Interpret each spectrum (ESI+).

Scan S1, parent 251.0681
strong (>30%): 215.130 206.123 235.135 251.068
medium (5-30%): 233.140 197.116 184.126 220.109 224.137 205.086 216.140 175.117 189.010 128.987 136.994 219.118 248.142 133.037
The ion is C14H12NaO3+. This ion alone may not settle the call. Some main peaks are unassigned, so the spectrum may be mixed. Retention time: 10.2 min.

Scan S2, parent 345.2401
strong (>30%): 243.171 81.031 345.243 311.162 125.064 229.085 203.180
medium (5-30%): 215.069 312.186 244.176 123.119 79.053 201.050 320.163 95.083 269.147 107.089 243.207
Not annotated. Retention time: 10.2 min.

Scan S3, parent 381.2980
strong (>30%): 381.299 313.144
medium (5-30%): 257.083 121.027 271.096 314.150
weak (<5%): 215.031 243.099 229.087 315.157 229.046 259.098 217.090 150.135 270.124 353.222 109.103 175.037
The ion is C21H42NaO4+. This ion alone may not settle the call. Retention time: 10.2 min.

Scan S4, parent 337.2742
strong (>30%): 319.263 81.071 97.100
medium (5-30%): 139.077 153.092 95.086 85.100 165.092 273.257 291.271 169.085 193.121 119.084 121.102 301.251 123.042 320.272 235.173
Tentatively Pregnanetriol, CC(O)C1(O)CCC2C3CCC4CC(O)CCC4(C)C3CCC21C (C21H36O3, [M+H]+). Retention time: 10.2 min.

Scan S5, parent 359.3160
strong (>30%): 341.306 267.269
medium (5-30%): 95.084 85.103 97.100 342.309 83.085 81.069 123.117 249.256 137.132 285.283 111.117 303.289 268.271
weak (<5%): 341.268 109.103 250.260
The ion is C21H43O4+. A better scan would help confirm this. Retention time: 10.3 min.

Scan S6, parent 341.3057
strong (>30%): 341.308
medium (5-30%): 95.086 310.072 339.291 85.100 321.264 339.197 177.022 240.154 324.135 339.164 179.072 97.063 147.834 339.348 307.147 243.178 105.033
No annotation. Retention time: 10.3 min.

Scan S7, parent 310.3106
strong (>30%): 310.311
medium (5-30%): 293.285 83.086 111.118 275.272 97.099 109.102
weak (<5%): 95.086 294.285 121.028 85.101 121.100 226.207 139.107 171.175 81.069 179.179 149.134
C20H40NO+; most likely C20H39NO as [M+H]+. No structure assigned. Retention time: 10.3 min.

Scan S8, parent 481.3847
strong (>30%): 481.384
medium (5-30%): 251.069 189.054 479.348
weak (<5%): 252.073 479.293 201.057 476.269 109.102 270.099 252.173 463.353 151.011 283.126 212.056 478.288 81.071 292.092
Best ion formula, uncertain: C27H54NaO5+. This ion alone may not settle the call. Retention time: 10.3 min.

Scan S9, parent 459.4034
strong (>30%): 441.395 [C27H53O4+ (loss of H2O)] 229.086
medium (5-30%): 442.402 367.355 [C24H47O2+ (loss of C3H8O3)] 423.380 349.345 [C24H45O+ (loss of C3H10O4)] 230.095 205.196 195.180 135.115 167.147 125.096 [C8H13O+] 227.203 265.259 213.058 177.164 [C13H21+] 443.391 187.041
C27H55O5+; most likely C27H54O5 as [M+H]+. No structure assigned. A better scan would help confirm this. Retention time: 10.3 min.

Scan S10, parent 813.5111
strong (>30%): 813.512 [C45H74NaO11+ precursor]
medium (5-30%): 229.087 [C14H13O3+] 519.291 [C27H44NaO8+] 535.284 217.121 [C12H18NaO2+]
weak (<5%): 520.297 159.117 [C12H15+] 243.098 [C13H16NaO3+] 810.508 119.085 [C9H11+] 157.101 [C12H13+] 396.258 161.131 335.185 [C19H27O5+] 252.174 315.103 811.485 250.167
Best ion formula, uncertain: C45H74NaO11+. A better scan would help confirm this. Retention time: 10.3 min.

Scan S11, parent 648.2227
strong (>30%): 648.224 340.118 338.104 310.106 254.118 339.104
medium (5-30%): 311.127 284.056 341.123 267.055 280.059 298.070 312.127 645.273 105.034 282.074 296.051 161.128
Tentative formulas, best first: C30H38N3O11S+, score 0.10. Retention time: 10.3 min.

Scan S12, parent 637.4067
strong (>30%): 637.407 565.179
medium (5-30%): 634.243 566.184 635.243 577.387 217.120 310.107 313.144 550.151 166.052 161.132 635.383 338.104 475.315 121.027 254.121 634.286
Best ion formula, uncertain: C37H58NaO7+. A better scan would help confirm this. Retention time: 10.3 min.

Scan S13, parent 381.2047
strong (>30%): 313.144 [C19H21O4+ (loss of C5H8)] 257.080
medium (5-30%): 381.206 [C24H29O4+ precursor] 215.031 241.090 229.085 243.065 [C14H11O4+ (loss of C10H18)] 259.102 314.140 217.050 [C12H9O4+ (loss of C12H20)] 243.104 313.106 245.088 315.146 239.065
weak (<5%): 121.099 201.055 [C12H9O3+ (loss of C12H20O)] 325.222
Best ion formula, uncertain: C24H29O4+. A better scan would help confirm this. Retention time: 10.4 min.

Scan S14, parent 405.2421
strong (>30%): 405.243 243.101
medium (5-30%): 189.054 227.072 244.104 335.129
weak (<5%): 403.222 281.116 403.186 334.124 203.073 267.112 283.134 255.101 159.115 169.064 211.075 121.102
Tentative formulas, best first: C19H37N2O5S+, score 0.13. Retention time: 10.4 min.

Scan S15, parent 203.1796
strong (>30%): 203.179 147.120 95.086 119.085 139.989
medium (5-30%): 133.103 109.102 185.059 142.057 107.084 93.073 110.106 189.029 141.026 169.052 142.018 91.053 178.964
The ion is C15H23+. Retention time: 10.4 min.

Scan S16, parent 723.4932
strong (>30%): 597.485 599.500 [C37H68NaO4+ (loss of C2H5O4P)] 721.463 598.486
medium (5-30%): 313.138 314.148 600.503 161.129 162.137 119.086 [C9H11+] 492.259 258.078 109.100 81.071 [C6H9+] 463.362 229.082 95.084 257.083
Tentatively 1-palmitoyl-2-linoleoyl-glycero-3-phosphoethanol, CCCCCC=CCC=CCCCCCCCC(=O)OC(COC(=O)CCCCCCCCCCCCCCC)COP(=O)(O)OCC or a related isomer (C39H73O8P, [M+Na]+). Retention time: 10.5 min.
Chance of each structure for C39H73O8P [M+Na]+: 1-palmitoyl-2-linoleoyl-glycero-3-phosphoethanol, CCCCCC=CCC=CCCCCCCCC(=O)OC(COC(=O)CCCCCCCCCCCCCCC)COP(=O)(O)OCC: 10% | CCCCCC=CCC=CCCCCCCCCCCCC(=O)OC(COC(=O)CCCCCCCCCCCC)COP(=O)(O)OC: 6% | CCCCCC=CCC=CCCCCCCCCCC(=O)OC(COC(=O)CCCCCCCCCCCCCC)COP(=O)(O)OC: 5% | CCCCCC=CCC=CCCCCCCCC(=O)OC(COC(=O)C(C)CCCCCCCCCCCCC)COP(=O)(O)OCC: 5% | CCCCCC=CCC=CCCCCCCCCCCCC(=O)OC(COC(=O)CCCCCCCCCCC)COP(=O)(O)OCC: 4% | not listed: 70%

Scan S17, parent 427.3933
strong (>30%): 325.213 427.392 [C30H51O+ precursor] 409.383 [C30H49+ (loss of H2O)] 219.212 [C16H27+] 95.086 [C7H11+] 149.131 [C11H17+] 121.100
medium (5-30%): 109.101 [C8H13+] 191.180 [C14H23+] 205.195 [C15H25+] 135.118 123.117 [C9H15+] 425.379 207.173 326.221 175.148 [C13H19+] 179.143 [C12H19O+] 217.193
C30H51O+; most likely C30H50O as [M+H]+. No structure assigned. Likely class: Prenol lipids. Retention time: 10.5 min.

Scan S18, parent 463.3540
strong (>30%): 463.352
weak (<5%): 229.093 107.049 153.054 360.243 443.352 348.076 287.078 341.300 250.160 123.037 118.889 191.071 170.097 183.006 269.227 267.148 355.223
Best ion formula, uncertain: C30H48NaO2+. This ion alone may not settle the call. Retention time: 10.5 min.

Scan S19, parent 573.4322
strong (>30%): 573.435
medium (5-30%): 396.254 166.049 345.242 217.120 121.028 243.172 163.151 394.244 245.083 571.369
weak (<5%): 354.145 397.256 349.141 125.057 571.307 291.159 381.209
Best ion formula, uncertain: C30H62NaO8+. This ion alone may not settle the call. Retention time: 10.5 min.

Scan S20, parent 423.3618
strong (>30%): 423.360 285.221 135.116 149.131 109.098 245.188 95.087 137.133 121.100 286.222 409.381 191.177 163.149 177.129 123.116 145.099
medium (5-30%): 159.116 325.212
The ion is C30H47O+. Retention time: 10.5 min.

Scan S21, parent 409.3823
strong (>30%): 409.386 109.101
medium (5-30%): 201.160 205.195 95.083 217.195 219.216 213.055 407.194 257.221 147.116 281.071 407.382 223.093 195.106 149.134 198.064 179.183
Possibly a dimer of the ion at 205.195. Small ions: 109.101 C8H13+. Retention time: 10.5 min.

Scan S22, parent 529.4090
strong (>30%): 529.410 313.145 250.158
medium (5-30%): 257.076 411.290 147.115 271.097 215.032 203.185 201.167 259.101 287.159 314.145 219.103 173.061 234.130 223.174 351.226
No confident match or formula. Retention time: 10.5 min.

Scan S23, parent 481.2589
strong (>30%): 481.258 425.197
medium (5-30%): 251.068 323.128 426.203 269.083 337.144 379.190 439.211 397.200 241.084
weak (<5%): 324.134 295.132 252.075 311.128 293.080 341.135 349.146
Mass differences fit C3H6 to 439.211, C4H8 to 425.197. Retention time: 10.5 min.

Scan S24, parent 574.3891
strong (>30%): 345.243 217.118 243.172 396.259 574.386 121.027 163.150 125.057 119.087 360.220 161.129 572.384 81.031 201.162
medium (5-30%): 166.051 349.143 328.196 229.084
Small ions: 161.129 C7H17N2O2+. Retention time: 10.5 min.

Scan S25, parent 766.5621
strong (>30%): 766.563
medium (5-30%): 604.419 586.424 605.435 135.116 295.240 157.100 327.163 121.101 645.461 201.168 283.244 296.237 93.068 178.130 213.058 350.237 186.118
Small ions: 121.101 C9H13+. Retention time: 10.6 min.

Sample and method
Organism: Citrus sinensis
Instrument: maXis 4G
Preparation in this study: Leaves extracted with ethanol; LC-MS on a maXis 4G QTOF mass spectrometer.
Run details: material: leaf; method: maXis 4G LC-MS; extract: ethanol
Project: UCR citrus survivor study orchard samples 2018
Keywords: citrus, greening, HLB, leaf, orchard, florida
